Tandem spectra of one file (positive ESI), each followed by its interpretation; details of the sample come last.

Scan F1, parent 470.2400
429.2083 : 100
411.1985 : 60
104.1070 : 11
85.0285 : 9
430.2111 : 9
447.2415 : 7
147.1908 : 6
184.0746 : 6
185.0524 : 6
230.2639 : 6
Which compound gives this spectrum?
Fragments with one fitting formula: 104.1070 C5H14NO+, 85.0285 C4H5O2+. Elutes at 5.8 min.

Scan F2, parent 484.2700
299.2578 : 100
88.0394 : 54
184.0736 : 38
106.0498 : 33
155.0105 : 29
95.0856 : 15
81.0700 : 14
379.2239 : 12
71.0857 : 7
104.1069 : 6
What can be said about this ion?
Ranked ion formulas (unconfirmed): C23H43NNaO6S+ (91% of fragment height). Fragments with one fitting formula: 106.0498 C3H8NO3+, 104.1069 C5H14NO+, 95.0856 C7H11+, 88.0394 C3H6NO2+, 81.0700 C6H9+, 71.0857 C5H11+. Elutes at 5.8 min.

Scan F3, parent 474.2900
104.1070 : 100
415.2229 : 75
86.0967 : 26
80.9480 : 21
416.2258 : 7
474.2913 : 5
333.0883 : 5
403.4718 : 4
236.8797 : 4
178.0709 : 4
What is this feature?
Fragments with one fitting formula: 104.1070 C5H14NO+, 86.0967 C5H12N+. Often a marker: 104.1070 (choline), 86.0967 (leucine or isoleucine immonium); isomers are possible. Elutes at 5.8 min.

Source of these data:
Source: Mus musculus
Mass spectrometer: Q Exactive
Method: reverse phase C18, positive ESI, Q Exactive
Material: caecum
Extract: methanol-water (1:1)
Project: ABX 3D Mouse Plates 1-16
MassIVE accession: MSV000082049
